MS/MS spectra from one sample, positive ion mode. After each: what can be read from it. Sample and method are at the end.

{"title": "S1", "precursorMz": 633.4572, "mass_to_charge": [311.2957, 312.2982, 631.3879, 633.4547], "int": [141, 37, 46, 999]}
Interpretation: Tentative composition C34H65O10+. RT = 8.0 min.
Possible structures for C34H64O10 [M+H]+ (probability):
- CCCCCCCCCCCCCCCCCC(=O)OCCOCCOCCOCCOCCOC(=O)CCCCC(=O)O: 0.33
- not listed: 0.67
Annotated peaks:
- 633.4547: C34H65O10+ precursor
- 311.2957: C20H39O2+

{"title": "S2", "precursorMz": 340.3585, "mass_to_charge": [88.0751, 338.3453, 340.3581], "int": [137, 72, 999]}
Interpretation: C22H46NO+; most likely C22H45NO as [M+H]+. No structure assigned. RT = 9.5 min.
Possible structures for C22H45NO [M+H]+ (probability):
- 4-octadecylmorpholine, CCCCCCCCCCCCCCCCCCN1CCOCC1: 0.15
- N-octadecylbutanamide, CCCCCCCCCCCCCCCCCCNC(=O)CCC: 0.04
- not listed: 0.81
Annotated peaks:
- 340.3581: C22H46NO+ precursor
- 88.0751: C4H10NO+

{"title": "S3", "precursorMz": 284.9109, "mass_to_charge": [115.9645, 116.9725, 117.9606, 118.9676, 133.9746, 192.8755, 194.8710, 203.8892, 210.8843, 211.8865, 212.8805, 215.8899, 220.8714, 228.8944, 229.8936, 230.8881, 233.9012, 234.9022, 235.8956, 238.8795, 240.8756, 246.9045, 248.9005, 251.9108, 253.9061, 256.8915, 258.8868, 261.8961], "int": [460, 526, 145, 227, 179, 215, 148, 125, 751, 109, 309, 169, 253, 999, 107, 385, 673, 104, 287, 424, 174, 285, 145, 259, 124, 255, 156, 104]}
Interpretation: Reads as inorganic or metal-containing ion. RT = 10.7 min

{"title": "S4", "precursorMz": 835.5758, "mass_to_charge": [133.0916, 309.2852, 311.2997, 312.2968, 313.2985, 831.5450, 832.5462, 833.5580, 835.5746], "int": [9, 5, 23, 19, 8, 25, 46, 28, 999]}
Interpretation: Tentative composition C42H84NaO14+. RT = 8.9 min

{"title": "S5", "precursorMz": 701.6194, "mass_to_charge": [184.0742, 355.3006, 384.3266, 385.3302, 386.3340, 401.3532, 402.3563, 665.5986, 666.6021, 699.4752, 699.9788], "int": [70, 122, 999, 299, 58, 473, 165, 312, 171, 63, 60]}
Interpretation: Tentative composition C44H81N2O4+. Class: Fatty Acyls. RT = 9.1 min.
Possible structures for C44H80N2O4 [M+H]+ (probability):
- CCCCCCC(O)CCCCCCCCCCC(=O)NCc1cccc(CNC(=O)CCCCCCCCCCC(O)CCCCCC)c1: 0.28
- CCCCCCC(O)CCCCCCCCCCC(=O)NCc1ccc(CNC(=O)CCCCCCCCCCC(O)CCCCCC)cc1: 0.17
- CCCCCCCC(O)CCCCCCCCCC(=O)NCc1cccc(CNC(=O)CCCCCCCCCC(O)CCCCCCC)c1: 0.03
- not listed: 0.52
Annotated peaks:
- 666.6021: C44H78N2O2+•
- 665.5986: C44H77N2O2+ (loss of 2 H2O)
- 401.3532: C26H45N2O+
- 384.3266: C26H42NO+
- 355.3006: C25H39O+

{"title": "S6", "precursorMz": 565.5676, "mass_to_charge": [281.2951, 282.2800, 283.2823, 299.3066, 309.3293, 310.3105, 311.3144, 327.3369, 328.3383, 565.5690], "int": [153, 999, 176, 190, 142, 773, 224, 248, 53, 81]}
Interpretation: Likely N-[2-(hexadecanoylamino)ethyl]octadecanamide, CCCCCCCCCCCCCCCCCC(=O)NCCNC(=O)CCCCCCCCCCCCCCC or a close isomer (C36H72N2O2, [M+H]+). Class: Fatty Acyls. RT = 9.4 min.
Possible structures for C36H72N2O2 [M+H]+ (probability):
- N-[2-(hexadecanoylamino)ethyl]octadecanamide, CCCCCCCCCCCCCCCCCC(=O)NCCNC(=O)CCCCCCCCCCCCCCC: 0.73
- not listed: 0.27
Annotated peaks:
- 565.5690: C36H73N2O2+ precursor
- 327.3369: C20H43N2O+
- 310.3105: C20H40NO+
- 299.3066: C18H39N2O+
- 282.2800: C18H36NO+
- 281.2951: C18H37N2+

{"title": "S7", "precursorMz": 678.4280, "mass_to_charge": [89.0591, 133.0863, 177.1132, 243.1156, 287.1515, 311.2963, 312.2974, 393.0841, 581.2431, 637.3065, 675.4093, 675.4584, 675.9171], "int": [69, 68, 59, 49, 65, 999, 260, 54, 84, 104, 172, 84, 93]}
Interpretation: Small ions: 133.0863 C6H13O3+, 89.0591 C4H9O2+. RT = 8.3 min

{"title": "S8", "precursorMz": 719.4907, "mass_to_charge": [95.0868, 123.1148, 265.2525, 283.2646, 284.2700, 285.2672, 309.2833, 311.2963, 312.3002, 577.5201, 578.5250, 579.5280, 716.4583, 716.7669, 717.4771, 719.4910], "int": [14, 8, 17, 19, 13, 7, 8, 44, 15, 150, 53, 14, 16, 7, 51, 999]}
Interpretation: Ion formula C36H72NaO12+; adduct and structure open. This ion alone may not settle the call. RT = 8.3 min

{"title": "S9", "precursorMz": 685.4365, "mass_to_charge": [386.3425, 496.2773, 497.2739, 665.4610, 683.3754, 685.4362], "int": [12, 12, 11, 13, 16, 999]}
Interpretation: Tentative composition C42H63NaO4P+. This ion alone may not settle the call. RT = 11.3 min

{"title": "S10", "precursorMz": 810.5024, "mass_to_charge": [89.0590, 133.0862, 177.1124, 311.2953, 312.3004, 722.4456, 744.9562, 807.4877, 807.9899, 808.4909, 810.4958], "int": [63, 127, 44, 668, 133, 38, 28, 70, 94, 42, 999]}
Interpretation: Small ions: 133.0862 C6H13O3+, 89.0590 C4H9O2+. RT = 8.2 min

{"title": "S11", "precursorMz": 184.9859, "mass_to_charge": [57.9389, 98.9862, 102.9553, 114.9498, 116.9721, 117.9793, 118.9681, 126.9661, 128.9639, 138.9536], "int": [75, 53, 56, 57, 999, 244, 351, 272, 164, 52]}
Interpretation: Reads as inorganic or metal-containing ion. RT = 11.0 min

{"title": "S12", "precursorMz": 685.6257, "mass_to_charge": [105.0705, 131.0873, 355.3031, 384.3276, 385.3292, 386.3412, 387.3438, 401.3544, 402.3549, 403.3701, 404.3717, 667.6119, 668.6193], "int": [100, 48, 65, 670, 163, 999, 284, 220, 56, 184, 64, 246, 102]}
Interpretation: Tentative composition C44H81N2O3+. RT = 10.5 min.
Possible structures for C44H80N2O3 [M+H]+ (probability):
- CCCCCCCCCCCCCCCCCC(=O)NCc1cccc(CNC(=O)CCCCCCCCCCC(O)CCCCCC)c1: 0.26
- not listed: 0.74
Annotated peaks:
- 668.6193: C44H80N2O2+•
- 667.6119: C44H79N2O2+ (loss of H2O)
- 403.3701: C26H47N2O+
- 401.3544: C26H45N2O+
- 386.3412: C26H44NO+
- 384.3276: C26H42NO+
- 105.0705: C8H9+

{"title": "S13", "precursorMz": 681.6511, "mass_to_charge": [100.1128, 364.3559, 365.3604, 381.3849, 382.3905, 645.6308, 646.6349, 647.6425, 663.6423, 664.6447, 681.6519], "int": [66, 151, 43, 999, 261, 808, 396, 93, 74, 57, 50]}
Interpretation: Tentatively CCCCCCC(O)CCCCCCCCCCC(=O)NCCCCCCNC(=O)CCCCCCCCCCC(O)CCCCCC or a related isomer (C42H84N2O4, [M+H]+). Class: Fatty Acyls. RT = 9.1 min.
Possible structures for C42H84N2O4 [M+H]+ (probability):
- CCCCCCC(O)CCCCCCCCCCC(=O)NCCCCCCNC(=O)CCCCCCCCCCC(O)CCCCCC: 0.51
- CCCCCCCCC(O)CCCCCCCCC(=O)NCCCCCCNC(=O)CCCCCCCCC(O)CCCCCCCC: 0.04
- not listed: 0.45
Annotated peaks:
- 681.6519: C42H85N2O4+ precursor
- 663.6423: C42H83N2O3+ (loss of H2O)
- 645.6308: C42H81N2O2+ (loss of 2 H2O)
- 381.3849: C24H49N2O+
- 364.3559: C24H46NO+
- 100.1128: C6H14N+

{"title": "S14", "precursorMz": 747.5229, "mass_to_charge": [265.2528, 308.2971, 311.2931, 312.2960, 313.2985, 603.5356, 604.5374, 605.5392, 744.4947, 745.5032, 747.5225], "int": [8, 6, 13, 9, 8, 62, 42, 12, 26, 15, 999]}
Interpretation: Tentative composition C38H76NaO12+. A better scan would help confirm this. RT = 8.9 min.
Possible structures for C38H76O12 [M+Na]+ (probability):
- CCCCCCCCCCCCCCCCCC(=O)OCCOCCOCCOCCOCCOCCOCCOCCOCCOCCO: 0.26
- not listed: 0.74
Annotated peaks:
- 747.5225: C38H76NaO12+ precursor
- 311.2931: C20H39O2+
- 265.2528: C18H33O+

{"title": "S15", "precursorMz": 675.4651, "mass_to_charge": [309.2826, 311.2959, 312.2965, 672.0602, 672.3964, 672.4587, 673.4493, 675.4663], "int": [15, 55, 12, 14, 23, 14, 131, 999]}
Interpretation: Ion formula C34H68NaO11+; adduct and structure open. This ion alone may not settle the call. RT = 8.3 min

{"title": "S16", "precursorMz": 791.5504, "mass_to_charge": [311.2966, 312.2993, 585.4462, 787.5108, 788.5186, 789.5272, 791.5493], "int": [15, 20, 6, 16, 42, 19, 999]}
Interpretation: Ion formula C40H80NaO13+; adduct and structure open. This ion alone may not settle the call. RT = 8.9 min

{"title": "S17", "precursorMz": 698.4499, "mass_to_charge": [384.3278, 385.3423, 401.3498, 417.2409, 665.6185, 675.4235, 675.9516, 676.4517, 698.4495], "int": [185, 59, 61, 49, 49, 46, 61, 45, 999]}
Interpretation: Reads as siloxane background ion. A better scan would help confirm this. RT = 9.5 min

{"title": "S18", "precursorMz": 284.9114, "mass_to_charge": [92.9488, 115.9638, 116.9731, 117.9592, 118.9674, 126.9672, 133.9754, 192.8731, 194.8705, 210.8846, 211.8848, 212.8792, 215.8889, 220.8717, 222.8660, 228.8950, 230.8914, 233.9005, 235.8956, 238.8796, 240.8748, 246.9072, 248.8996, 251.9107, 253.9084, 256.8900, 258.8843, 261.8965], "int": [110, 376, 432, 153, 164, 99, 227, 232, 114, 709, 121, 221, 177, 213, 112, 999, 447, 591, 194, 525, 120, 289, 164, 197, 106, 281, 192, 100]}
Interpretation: Reads as inorganic or metal-containing ion. RT = 11.3 min

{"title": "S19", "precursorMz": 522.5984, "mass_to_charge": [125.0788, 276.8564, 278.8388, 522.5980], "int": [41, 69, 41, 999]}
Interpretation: Tentative composition C36H76N+. RT = 10.4 min

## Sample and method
Sample origin: Leptospira
Mass spectrometer: maXis
Strain: Paris
Method: C18 LC-MS/MS positive mode, maXis
Medium: minimal medium
Dataset: Leptospira-media-test
Accession: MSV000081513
